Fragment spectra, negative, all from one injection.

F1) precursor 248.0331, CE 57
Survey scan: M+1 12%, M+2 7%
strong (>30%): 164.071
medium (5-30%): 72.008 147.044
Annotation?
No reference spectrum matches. Tentative formulas, best first: C9H11ClNO5- (score 0.20, explains 87%). tR 2.3 min.

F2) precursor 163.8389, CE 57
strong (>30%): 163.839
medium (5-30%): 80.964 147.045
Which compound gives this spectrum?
Likely inorganic or metal-containing ion. This scan alone may not settle the call. (p = 0.78). tR 2.3 min.

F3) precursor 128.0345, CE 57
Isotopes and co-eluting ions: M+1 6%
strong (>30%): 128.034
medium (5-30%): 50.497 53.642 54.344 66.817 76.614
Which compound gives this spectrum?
Ion formula probably C5H6NO3-. This scan alone may not settle the call. tR 2.3 min.

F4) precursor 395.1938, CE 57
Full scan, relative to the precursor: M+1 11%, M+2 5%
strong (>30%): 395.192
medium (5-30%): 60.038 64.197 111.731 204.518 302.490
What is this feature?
Ion formula C18H27N4O6-; adduct and structure open. This scan alone may not settle the call. Much of the strong signal is not assigned to this ion. tR 2.3 min.

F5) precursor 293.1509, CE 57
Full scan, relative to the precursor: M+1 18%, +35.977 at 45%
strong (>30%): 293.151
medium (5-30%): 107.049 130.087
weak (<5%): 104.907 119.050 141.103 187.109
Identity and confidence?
Tentatively H-Tyr-Leu-OH, CC(C)CC(NC(=O)C(N)Cc1ccc(O)cc1)C(=O)O or a related isomer (C15H22N2O4, [M-H]-). Class: Carboxylic acids and derivatives. (p = 0.54). tR 2.3 min.
Ranked candidates for C15H22N2O4 [M-H]-: 0.54 H-Tyr-Leu-OH, CC(C)CC(NC(=O)C(N)Cc1ccc(O)cc1)C(=O)O; 0.34 H-Tyr-Ile-OH, CCC(C)C(NC(=O)C(N)Cc1ccc(O)cc1)C(=O)O; 0.12 none of these
Peak assignments: 107.049 C7H7O- loss of C8H14N2O3; 119.050 C8H7O- loss of C7H14N2O3; 130.087 C6H12NO2- loss of C9H9NO2; 141.103 C7H13N2O- loss of C8H8O3; 187.109 C8H15N2O3- loss of C7H6O; 293.151 precursor

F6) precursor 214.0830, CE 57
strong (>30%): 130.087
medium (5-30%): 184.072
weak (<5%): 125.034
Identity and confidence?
Ion formula probably C8H12N3O4-. (p = 0.56) The spectrum may be mixed. tR 2.3 min.
Peak assignments: 130.087 C6H12NO2- loss of C2N2O2; 184.072 C7H10N3O3- loss of CH2O

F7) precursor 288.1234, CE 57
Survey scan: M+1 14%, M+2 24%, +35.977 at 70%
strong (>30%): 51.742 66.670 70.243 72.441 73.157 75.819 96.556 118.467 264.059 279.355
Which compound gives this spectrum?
Ion formula C11H19ClN5O2-; adduct and structure open. Another ion of the same compound would help confirm this. Much of the strong signal is not assigned to this ion. tR 2.2 min.

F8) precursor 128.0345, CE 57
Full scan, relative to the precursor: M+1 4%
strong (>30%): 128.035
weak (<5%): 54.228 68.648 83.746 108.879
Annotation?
Ion formula C5H6NO3-; adduct and structure open. This scan alone may not settle the call. tR 2.2 min.

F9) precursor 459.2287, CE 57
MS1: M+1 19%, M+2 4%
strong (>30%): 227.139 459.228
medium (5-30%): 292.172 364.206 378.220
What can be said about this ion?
C20H35N4O6S-; most likely C20H36N4O6S as [M-H]-. No structure assigned. This scan alone may not settle the call. (p = 0.85). tR 2.3 min.
Peak assignments: 227.139 C11H19N2O3-; 364.206 C19H30N3O2S- loss of CH5NO4; 459.228 precursor

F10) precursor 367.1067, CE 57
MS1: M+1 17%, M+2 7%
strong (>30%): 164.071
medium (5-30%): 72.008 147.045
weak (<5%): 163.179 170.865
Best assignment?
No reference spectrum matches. Tentative formulas, best first: C15H19N4O5S- (score 0.42, explains 83%); C16H20N2O6P- (score 0.08, explains 83%). tR 2.3 min.

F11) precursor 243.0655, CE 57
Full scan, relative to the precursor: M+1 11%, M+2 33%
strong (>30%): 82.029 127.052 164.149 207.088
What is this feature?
Ion formula probably C9H12ClN4O2-. Class: Carboxylic acids and derivatives. (p = 0.65). tR 2.3 min.
Ranked candidates for C9H12N4O2 [M+Cl]-: 0.29 N-(1H-imidazol-5-ylmethyl)-5-oxopyrrolidine-2-carboxamide, O=C1CCC(C(=O)NCc2cnc[nH]2)N1; 0.19 N-(1H-imidazol-2-ylmethyl)-5-oxopyrrolidine-2-carboxamide, O=C1CCC(C(=O)NCc2ncc[nH]2)N1; 0.13 5-oxo-N-(1H-pyrazol-5-ylmethyl)pyrrolidine-2-carboxamide, O=C1CCC(C(=O)NCc2ccn[nH]2)N1; 0.39 none of these
Peak assignments: 82.029 C4H4NO- loss of C5H8ClN3O; 127.052 C5H7N2O2- loss of C4H5ClN2; 207.088 C9H11N4O2- loss of HCl

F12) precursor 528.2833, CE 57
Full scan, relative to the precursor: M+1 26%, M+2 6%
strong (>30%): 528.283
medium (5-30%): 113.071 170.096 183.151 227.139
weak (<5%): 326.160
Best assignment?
Tentatively CCC(C)C(NC(=O)C1CCCN1C(=O)C(Cc1ccccc1)NC(=O)C1CCCN1C(=O)CN)C(=O)O or a related isomer (C27H39N5O6, [M-H]-). Class: Polypeptides. This scan alone may not settle the call. (p = 0.52). tR 2.2 min.
Ranked candidates for C27H39N5O6 [M-H]-: 0.15 CC(C)CC(NC(=O)C1CCCN1C(=O)C(Cc1ccccc1)NC(=O)C1CCCN1C(=O)CN)C(=O)O; 0.08 CCC(C)C(NC(=O)C1CCCN1C(=O)C(Cc1ccccc1)NC(=O)C1CCCN1C(=O)CN)C(=O)O; 0.77 none of these
Peak assignments: 113.071 C5H9N2O-; 170.096 C12H12N-; 227.139 C11H19N2O3-; 528.283 precursor

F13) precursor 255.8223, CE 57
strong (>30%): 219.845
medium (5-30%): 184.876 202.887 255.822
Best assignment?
Likely inorganic or metal-containing ion. (p = 0.80). tR 2.2 min.

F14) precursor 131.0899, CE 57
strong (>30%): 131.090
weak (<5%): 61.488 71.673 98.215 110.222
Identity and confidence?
Ion formula probably C6H12NO2-. What was isolated is the M+1 isotope of that ion. The spectrum may be mixed. tR 2.3 min.

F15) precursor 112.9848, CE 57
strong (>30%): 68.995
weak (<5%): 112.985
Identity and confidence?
[M-H]- of C2HF3O2, probably Trifluoroacetic acid, O=C(O)C(F)(F)F. Class: Carboxylic acids and derivatives. This scan alone may not settle the call. (p = 0.78). tR 2.2 min.
Ranked candidates for C2HF3O2 [M-H]-: 0.78 Trifluoroacetic acid, O=C(O)C(F)(F)F; 0.22 none of these
Peak assignments: 68.995 CF3- loss of CO2; 112.985 precursor

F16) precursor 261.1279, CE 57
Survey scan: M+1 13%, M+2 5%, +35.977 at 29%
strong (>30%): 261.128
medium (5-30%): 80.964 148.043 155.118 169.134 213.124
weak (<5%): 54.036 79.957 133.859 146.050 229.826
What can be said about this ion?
Tentatively Leu-met, CSCCC(NC(=O)C(N)CC(C)C)C(=O)O or a related isomer (C11H22N2O3S, [M-H]-). Class: Carboxylic acids and derivatives. (p = 0.53). tR 2.2 min.
Ranked candidates for C11H22N2O3S [M-H]-: 0.18 H-Ile-Met-OH, CCC(C)C(N)C(=O)NC(CCSC)C(=O)O; 0.18 Leu-met, CSCCC(NC(=O)C(N)CC(C)C)C(=O)O; 0.64 none of these
Peak assignments: 80.964 HO3S- loss of C11H20N2; 148.043 C5H10NO2S- loss of C6H11NO; 155.118 C8H15N2O- loss of C3H6O2S; 169.134 C9H17N2O- loss of C2H4O2S; 213.124 C10H17N2O3- loss of CH4S; 261.128 precursor

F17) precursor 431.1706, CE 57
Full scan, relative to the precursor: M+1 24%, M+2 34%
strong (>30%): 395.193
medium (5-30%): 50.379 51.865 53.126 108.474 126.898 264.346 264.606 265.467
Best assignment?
Ion formula C18H28ClN4O6-; adduct and structure open. Another ion of the same compound would help confirm this. Much of the strong signal is not assigned to this ion. tR 2.2 min.

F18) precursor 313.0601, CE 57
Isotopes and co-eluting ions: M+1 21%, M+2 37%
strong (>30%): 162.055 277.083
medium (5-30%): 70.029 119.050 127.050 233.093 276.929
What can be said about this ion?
C13H14ClN2O5-; most likely C13H14N2O5 as [M+Cl]-. No structure assigned. Class: Carboxylic acids and derivatives. Another ion of the same compound would help confirm this. (p = 0.84). tR 2.2 min.
Peak assignments: 70.029 C3H4NO-; 119.050 C8H7O- loss of C5H7ClN2O4; 127.050 C5H7N2O2- loss of C8H7ClO3; 162.055 C9H8NO2- loss of C4H6ClNO3; 233.093 C12H13N2O3- loss of CHClO2; 277.083 C13H13N2O5- loss of HCl

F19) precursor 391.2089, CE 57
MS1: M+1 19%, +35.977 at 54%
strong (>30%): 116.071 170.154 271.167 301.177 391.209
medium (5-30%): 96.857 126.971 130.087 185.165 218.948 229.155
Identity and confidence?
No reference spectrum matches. No confident formula. Neutral losses: C6H10O5 to 229.155. tR 2.2 min.

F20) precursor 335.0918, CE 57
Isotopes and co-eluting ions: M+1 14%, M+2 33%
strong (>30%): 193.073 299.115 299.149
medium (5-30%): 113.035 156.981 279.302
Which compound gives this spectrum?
Ion formula probably C15H16ClN4O3-. tR 2.2 min.

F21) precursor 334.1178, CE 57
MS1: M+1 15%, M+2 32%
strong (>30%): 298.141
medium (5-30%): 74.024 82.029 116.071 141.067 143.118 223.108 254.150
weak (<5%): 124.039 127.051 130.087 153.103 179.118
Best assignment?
C13H21ClN3O5-; most likely C13H21N3O5 as [M+Cl]-. No structure assigned. (p = 0.78). tR 2.2 min.
Ranked candidates for C13H21N3O5 [M+Cl]-: 0.14 CC(C)CC(NC(=O)C1CCC(=O)N1)C(=O)NCC(=O)O (in silico); 0.05 CCC(C)C(NC(=O)C1CCC(=O)N1)C(=O)NCC(=O)O (in silico); 0.81 none of these
Peak assignments: 74.024 C2H4NO2-; 82.029 C4H4NO-; 116.071 C5H10NO2-; 124.039 C6H6NO2-; 127.051 C5H7N2O2-; 130.087 C6H12NO2-; 141.067 C6H9N2O2- loss of C7H12ClNO3; 143.118 C7H15N2O- loss of C6H6ClNO4; 153.103 C8H13N2O- loss of C5H8ClNO4; 254.150 C12H20N3O3- loss of CHClO2; 298.141 C13H20N3O5- loss of HCl

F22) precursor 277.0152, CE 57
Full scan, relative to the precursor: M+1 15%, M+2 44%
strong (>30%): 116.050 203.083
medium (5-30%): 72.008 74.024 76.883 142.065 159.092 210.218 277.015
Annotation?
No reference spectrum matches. No confident formula. tR 2.3 min.

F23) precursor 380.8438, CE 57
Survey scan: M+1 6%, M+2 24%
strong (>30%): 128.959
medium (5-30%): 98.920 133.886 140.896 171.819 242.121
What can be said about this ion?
Likely inorganic or metal-containing ion. (p = 0.65). tR 2.3 min.

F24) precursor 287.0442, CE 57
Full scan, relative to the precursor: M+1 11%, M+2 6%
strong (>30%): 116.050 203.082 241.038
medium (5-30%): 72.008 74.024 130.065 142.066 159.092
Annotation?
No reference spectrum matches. Tentative formulas, best first: C11H12ClN2O5- (score 0.16, explains 92%). Neutral losses: CH2O2 to 241.038. tR 2.3 min.

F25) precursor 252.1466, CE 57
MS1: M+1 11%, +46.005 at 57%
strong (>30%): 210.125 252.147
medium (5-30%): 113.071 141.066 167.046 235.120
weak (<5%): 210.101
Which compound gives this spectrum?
Tentatively Verpacamide A, NC(N)=NCCCC1NC(=O)C2CCCN2C1=O or a related isomer (C11H19N5O2, [M-H]-). Class: Carboxylic acids and derivatives. (p = 0.62). tR 2.3 min.
Ranked candidates for C11H19N5O2 [M-H]-: 0.62 Verpacamide A, NC(N)=NCCCC1NC(=O)C2CCCN2C1=O; 0.38 none of these
Peak assignments: 113.071 C5H9N2O- loss of C6H9N3O; 141.066 C6H9N2O2- loss of C5H9N3; 210.125 C10H16N3O2- loss of CH2N2; 235.120 C11H15N4O2- loss of NH3; 252.147 precursor

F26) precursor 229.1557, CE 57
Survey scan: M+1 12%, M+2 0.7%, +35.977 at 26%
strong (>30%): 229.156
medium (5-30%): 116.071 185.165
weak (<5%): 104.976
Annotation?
C11H21N2O3-; most likely C11H22N2O3 as [M-H]-. No structure assigned. Class: Carboxylic acids and derivatives. (p = 0.90). tR 2.2 min.
Ranked candidates for C11H22N2O3 [M-H]-: 0.29 Leucylvaline, CC(C)CC(N)C(=O)NC(C(=O)O)C(C)C; 0.06 H-Ile-Val-OH, CCC(C)C(N)C(=O)NC(C(=O)O)C(C)C; 0.03 2-(2-aminohexanoylamino)-3-methylbutanoic acid, CCCCC(N)C(=O)NC(C(=O)O)C(C)C; 0.62 none of these
Peak assignments: 116.071 C5H10NO2- loss of C6H11NO; 185.165 C10H21N2O- loss of CO2; 229.156 precursor

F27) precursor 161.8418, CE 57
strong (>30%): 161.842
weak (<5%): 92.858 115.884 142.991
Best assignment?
Likely inorganic or metal-containing ion. This scan alone may not settle the call. (p = 0.78). tR 2.2 min.

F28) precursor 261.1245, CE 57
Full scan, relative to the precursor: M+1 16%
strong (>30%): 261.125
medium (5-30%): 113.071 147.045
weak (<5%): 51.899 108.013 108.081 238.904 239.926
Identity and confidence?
Ion formula probably C14H17N2O3-. (p = 0.51). tR 2.3 min.
Peak assignments: 108.081 C7H10N- loss of C7H7NO3; 113.071 C5H9N2O- loss of C9H8O2; 147.045 C9H7O2- loss of C5H10N2O; 261.125 precursor

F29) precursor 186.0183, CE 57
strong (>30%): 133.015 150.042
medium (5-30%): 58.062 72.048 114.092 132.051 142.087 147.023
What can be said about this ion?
[M+Cl]- of C5H5N5O, probably guanine, Nc1nc(O)c2[nH]cnc2n1. Class: Imidazopyrimidines. Another ion of the same compound would help confirm this. (p = 0.84). tR 2.2 min.
Peak assignments: 150.042 C5H4N5O- loss of HCl

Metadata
Mass spectrometer: Thermo Q Exactive HF hybrid Orbitrap
Study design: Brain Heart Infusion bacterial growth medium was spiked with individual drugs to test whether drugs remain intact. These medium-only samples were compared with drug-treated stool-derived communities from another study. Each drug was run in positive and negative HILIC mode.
Dose: 20 µM
Run type: medium control
Material: bacterial growth medium
Medium: Brain Heart Infusion
Treatment: Moxonidinehydrochloride
Project: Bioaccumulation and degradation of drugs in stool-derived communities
